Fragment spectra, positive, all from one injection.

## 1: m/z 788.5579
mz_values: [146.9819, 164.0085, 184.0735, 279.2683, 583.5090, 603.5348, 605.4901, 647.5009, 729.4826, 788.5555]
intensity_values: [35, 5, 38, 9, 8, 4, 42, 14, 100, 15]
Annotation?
Likely the lipid PC O-36:5 (C44H80NO7P, [M+Na]+). Retention 3309 s.
Peaks:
- 788.5555 precursor
- 729.4826 C41H71NaO7P+ loss of C3H9N
- 583.5090 C39H67O3+
- 279.2683 C19H35O+
- 164.0085 C2H8NNaO4P+
- 146.9819 C2H5NaO4P+

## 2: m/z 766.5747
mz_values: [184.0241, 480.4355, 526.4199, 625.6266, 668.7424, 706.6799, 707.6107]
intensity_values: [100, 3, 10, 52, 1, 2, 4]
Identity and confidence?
Tentative composition C44H81NO7P+. Retention 3315 s.

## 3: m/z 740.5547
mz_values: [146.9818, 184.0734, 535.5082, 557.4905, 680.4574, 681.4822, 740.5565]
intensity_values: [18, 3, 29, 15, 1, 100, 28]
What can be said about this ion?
A weak lead: PC O-32:1, C40H80NO7P, [M+Na]+. Retention 3319 s.
Peaks:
- 740.5565 precursor
- 681.4822 C37H71NaO7P+ loss of C3H9N
- 557.4905 C35H66NaO3+
- 146.9818 C2H5NaO4P+

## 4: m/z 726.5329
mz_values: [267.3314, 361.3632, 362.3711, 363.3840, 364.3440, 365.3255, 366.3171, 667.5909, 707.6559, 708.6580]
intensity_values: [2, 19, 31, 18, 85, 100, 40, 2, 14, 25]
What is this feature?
Tentative composition C41H75NO7P+. The selected precursor is its M+2 isotope peak. Retention 3321 s.

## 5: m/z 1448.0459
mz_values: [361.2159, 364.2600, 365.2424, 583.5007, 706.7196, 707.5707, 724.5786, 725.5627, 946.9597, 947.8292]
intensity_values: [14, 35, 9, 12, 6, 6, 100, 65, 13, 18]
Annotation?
The ion is C82H149N2O14P2+. This ion alone may not settle the call. Some main peaks are unassigned, so the spectrum may be mixed. Retention 3326 s.

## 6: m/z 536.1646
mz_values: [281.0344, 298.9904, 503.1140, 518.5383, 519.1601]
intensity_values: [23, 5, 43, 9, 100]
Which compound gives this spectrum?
Likely siloxane background ion. This scan alone may not settle the call. Retention 3328 s.

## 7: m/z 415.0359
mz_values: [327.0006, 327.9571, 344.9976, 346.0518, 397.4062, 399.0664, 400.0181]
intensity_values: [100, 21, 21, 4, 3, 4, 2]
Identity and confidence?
Likely inorganic or metal-containing ion. This scan alone may not settle the call. Retention 3335 s.

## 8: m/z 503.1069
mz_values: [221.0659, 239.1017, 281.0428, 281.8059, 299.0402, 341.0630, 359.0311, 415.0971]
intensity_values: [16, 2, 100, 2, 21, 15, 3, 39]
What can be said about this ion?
Likely siloxane background ion. This scan alone may not settle the call. Retention 3336 s.

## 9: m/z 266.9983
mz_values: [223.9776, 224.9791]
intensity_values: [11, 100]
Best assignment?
Likely inorganic or metal-containing ion. This scan alone may not settle the call. Retention 3337 s.

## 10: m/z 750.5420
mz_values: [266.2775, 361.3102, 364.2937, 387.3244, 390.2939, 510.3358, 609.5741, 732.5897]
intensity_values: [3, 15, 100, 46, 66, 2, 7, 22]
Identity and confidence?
The ion is C43H77NO7P+. This scan alone may not settle the call. Retention 3347 s.

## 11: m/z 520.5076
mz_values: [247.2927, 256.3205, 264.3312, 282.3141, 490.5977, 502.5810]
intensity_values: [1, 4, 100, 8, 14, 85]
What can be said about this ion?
The ion is C34H66NO2+. This scan alone may not settle the call. Some main peaks are unassigned, so the spectrum may be mixed. Retention 3358 s.

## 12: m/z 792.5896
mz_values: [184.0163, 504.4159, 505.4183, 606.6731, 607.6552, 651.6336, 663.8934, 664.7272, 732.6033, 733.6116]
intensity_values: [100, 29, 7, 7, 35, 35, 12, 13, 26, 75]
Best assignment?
Likely the lipid PC 38:4 (C46H84NO8P, [M+H-H2O]+). Retention 3361 s.
Peaks:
- 651.6336 C45H81NO+•
- 504.4159 C28H59NO4P+
- 184.0163 C7H7NO3P+

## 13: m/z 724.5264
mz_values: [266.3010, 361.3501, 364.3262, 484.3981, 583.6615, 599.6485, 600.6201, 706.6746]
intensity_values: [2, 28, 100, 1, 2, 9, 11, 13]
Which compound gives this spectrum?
Tentative composition C41H75NO7P+. This scan alone may not settle the call. Retention 3363 s.

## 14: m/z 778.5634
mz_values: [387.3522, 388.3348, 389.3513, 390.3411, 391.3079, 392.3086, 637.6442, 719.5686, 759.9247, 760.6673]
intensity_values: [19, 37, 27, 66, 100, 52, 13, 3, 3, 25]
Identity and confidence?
Tentative composition C45H79NO7P+. The selected precursor is its M+2 isotope peak. Retention 3372 s.

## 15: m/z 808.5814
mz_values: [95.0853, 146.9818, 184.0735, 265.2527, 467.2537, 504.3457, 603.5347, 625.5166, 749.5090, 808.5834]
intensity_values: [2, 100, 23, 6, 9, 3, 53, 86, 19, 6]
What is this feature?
A weak lead: PC 36:2, C44H84NO8P, [M+Na]+. This scan alone may not settle the call. Retention 3377 s.
Peaks:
- 808.5834 precursor
- 749.5090 C41H75NaO8P+ loss of C3H9N
- 467.2537 C23H41NaO6P+
- 265.2527 C18H33O+
- 146.9818 C2H5NaO4P+

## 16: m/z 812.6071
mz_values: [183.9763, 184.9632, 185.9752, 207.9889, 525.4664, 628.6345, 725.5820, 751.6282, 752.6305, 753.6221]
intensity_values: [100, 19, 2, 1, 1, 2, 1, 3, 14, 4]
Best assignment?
Tentative composition C46H85NO8P+. The selected precursor is its M+2 isotope peak. Retention 3398 s.

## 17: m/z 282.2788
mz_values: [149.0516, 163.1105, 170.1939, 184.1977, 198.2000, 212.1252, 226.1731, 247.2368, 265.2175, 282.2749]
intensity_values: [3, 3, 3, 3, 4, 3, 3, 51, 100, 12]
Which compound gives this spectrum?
Tentative composition C18H36NO+. Some main peaks are unassigned, so the spectrum may be mixed. Retention 3404 s.

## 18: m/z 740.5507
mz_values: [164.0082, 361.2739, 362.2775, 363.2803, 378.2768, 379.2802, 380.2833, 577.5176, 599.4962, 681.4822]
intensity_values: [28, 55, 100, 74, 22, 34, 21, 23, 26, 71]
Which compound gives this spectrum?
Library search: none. No confident formula. Retention 3426 s.

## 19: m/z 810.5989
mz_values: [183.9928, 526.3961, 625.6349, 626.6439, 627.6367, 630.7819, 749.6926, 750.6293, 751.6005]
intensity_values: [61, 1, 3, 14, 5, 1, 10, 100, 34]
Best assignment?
Tentative composition C46H85NO8P+. This scan alone may not settle the call. Retention 3430 s.

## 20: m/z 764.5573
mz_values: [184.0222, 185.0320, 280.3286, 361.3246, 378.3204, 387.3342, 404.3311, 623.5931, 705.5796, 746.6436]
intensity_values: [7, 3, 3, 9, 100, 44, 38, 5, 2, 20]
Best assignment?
Tentative composition C44H79NO7P+. This scan alone may not settle the call. Retention 3431 s.

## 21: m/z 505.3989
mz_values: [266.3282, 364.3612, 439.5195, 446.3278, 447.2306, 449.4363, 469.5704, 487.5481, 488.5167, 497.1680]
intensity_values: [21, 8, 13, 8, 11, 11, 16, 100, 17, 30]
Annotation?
Tentative composition C30H53N2O4+. This scan alone may not settle the call. Retention 3436 s.

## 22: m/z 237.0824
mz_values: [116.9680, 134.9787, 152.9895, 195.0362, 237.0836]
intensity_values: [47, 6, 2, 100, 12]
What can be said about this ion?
Reads as calcium adduct ion (CaC8H21O3S+). Retention 3438 s.

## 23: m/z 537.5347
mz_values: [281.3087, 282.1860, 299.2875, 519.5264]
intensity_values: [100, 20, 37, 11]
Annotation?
Tentative composition C34H69N2O2+. This scan alone may not settle the call. Retention 3444 s.
Peaks:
- 519.5264 C34H67N2O+ loss of H2O
Structure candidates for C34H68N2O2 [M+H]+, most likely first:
- N-[2-(hexadecanoylamino)ethyl]hexadecanamide, CCCCCCCCCCCCCCCC(=O)NCCNC(=O)CCCCCCCCCCCCCCC: 0.22
- 2-hexyl-N-[2-(2-hexyldecanoylamino)ethyl]decanamide, CCCCCCCCC(CCCCCC)C(=O)NCCNC(=O)C(CCCCCC)CCCCCCCC: 0.04
- something else: 0.74

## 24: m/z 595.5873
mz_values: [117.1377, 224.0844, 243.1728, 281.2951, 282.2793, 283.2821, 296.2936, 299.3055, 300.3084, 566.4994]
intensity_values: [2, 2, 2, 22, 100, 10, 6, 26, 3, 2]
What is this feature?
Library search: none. Ranked ion formulas (unconfirmed): C36H75N4O2+ (59% of fragment height). Retention 3445 s.

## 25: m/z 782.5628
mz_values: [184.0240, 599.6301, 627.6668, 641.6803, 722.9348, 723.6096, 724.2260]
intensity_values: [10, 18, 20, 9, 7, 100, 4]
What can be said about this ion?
The ion is C42H82NNaO8P+. This scan alone may not settle the call. Some main peaks are unassigned, so the spectrum may be mixed. Retention 3457 s.

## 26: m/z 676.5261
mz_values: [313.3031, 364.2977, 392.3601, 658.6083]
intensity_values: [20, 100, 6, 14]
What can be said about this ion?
Likely the lipid PE O-32:1 (C37H74NO7P, [M+H]+). This scan alone may not settle the call. Retention 3458 s.
Peaks:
- 364.2977 C19H43NO3P+

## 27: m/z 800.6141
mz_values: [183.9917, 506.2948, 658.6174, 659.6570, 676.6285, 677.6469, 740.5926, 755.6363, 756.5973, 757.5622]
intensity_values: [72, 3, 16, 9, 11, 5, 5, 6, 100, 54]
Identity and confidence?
Tentative composition C45H87NO8P+. This scan alone may not settle the call. Retention 3464 s.
Peaks:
- 757.5622 C42H80NO8P+•
- 740.5926 C43H83NO6P+ loss of C2H4O2
- 677.6469 C44H85O4+
- 183.9917 C7H5O4P+•

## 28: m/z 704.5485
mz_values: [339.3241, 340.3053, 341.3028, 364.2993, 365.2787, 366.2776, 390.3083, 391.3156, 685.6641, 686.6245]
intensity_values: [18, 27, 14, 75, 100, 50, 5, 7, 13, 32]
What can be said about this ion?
Tentative composition C39H77NO7P+. The selected precursor is its M+2 isotope peak. Retention 3469 s.

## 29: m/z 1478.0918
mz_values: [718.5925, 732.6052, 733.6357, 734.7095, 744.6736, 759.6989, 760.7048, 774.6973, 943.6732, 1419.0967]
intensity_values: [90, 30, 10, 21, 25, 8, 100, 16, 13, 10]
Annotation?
Tentative composition C82H156N2NaO14P2+. This ion alone may not settle the call. Some main peaks are unassigned, so the spectrum may be mixed. Retention 3469 s.

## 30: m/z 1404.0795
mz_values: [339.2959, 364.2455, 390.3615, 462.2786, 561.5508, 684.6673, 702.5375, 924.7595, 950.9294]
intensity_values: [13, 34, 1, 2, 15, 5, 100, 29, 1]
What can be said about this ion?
Tentative composition C78H153N2O14P2+. This ion alone may not settle the call. Some main peaks are unassigned, so the spectrum may be mixed. Retention 3473 s.

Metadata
Source: Homo sapiens
Mass spectrometer: LTQ Orbitrap Velos
Method: lipidomics, positive mode
Time: 12 hours
Material: Calu-3 2B4 cells
Treatment: icMERS-CoV infection
Title: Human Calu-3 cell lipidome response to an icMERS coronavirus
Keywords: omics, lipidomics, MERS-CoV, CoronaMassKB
